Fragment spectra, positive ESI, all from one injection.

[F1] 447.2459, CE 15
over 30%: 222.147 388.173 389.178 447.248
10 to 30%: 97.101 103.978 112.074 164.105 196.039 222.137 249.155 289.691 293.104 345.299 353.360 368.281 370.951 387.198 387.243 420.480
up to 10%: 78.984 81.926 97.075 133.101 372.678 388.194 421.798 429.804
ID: Neutral losses: C3H9N to 388.173. It comes off at 7.9 min.

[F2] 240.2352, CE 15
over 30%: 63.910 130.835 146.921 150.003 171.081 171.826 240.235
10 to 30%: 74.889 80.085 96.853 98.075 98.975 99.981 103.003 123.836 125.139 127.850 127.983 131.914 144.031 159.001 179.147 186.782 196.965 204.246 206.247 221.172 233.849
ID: Neutral losses: H2S to 206.247. It comes off at 17.0 min.

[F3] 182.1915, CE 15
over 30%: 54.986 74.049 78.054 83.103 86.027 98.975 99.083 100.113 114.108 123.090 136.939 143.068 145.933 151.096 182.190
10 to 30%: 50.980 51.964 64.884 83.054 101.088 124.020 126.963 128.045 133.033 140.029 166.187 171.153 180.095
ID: Unassigned. It comes off at 18.6 min.

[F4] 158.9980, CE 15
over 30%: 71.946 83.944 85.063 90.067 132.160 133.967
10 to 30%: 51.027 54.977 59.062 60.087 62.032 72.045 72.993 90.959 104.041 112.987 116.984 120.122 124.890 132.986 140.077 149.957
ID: No confident match or formula. It comes off at 19.1 min.

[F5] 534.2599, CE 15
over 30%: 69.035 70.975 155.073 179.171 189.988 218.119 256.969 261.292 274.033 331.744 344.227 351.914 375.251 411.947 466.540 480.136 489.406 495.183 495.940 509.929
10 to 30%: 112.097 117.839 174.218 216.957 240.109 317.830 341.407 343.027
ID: Unassigned. It comes off at 19.2 min.

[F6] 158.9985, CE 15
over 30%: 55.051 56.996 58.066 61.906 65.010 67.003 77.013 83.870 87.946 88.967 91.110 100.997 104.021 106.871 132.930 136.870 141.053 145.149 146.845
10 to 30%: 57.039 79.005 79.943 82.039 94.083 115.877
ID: No annotation. It comes off at 20.1 min.

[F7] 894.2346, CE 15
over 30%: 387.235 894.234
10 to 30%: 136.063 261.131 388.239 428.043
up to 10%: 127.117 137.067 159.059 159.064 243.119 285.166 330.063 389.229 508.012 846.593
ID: [M+H]+ of C29H50N7O17P3S; best candidate, uncertain: octanoyl-CoA, CCCCCCCC(=O)SCCNC(=O)CCNC(=O)C(O)C(C)(C)COP(=O)(O)OP(=O)(O)OCC1OC(n2cnc3c(N)ncnc32)C(O)C1OP(=O)(O)O. Class: Fatty Acyls. Estimated probability 0.51. It comes off at 21.9 min.
Chance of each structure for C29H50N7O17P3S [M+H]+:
- octanoyl-CoA, CCCCCCCC(=O)SCCNC(=O)CCNC(=O)C(O)C(C)(C)COP(=O)(O)OP(=O)(O)OCC1OC(n2cnc3c(N)ncnc32)C(O)C1OP(=O)(O)O: 51%
- CCCCCC(C)C(=O)SCCNC(=O)CCNC(=O)C(O)C(C)(C)COP(=O)(O)OP(=O)(O)OCC1OC(n2cnc3c(N)ncnc32)C(O)C1OP(=O)(O)O: 5%
- Valproyl-CoA, CCCC(CCC)C(=O)SCCNC(=O)CCNC(=O)C(O)C(C)(C)COP(=O)(O)OP(=O)(O)OCC1OC(n2cnc3c(N)ncnc32)C(O)C1OP(=O)(O)O: 4%
- CC(CC(C)(C)C)C(=O)SCCNC(=O)CCNC(=O)C(O)C(C)(C)COP(=O)(O)OP(=O)(O)OCC1OC(n2cnc3c(N)ncnc32)C(O)C1OP(=O)(O)O: 4%
- CC(C)CCCCC(=O)SCCNC(=O)CCNC(=O)C(O)C(C)(C)COP(=O)(O)OP(=O)(O)OCC1OC(n2cnc3c(N)ncnc32)C(O)C1OP(=O)(O)O: 4%
- not listed: 32%

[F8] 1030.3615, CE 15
over 30%: 523.362 1030.369
10 to 30%: 421.293 524.363 1030.353
up to 10%: 106.949 164.129 243.120 269.176 298.012 322.653 333.047 372.437 422.283 422.295 428.046 464.565 525.366 526.367 583.506 618.798 791.838 839.304 883.867 885.550 894.226 938.031 987.708
ID: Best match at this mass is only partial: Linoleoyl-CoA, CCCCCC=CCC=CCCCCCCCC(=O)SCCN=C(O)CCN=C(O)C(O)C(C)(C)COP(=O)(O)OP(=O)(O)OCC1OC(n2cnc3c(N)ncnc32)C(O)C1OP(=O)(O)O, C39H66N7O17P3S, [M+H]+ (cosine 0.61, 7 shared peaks). It comes off at 22.3 min.

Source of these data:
Acquired on: Waters SYNAPT G2-S
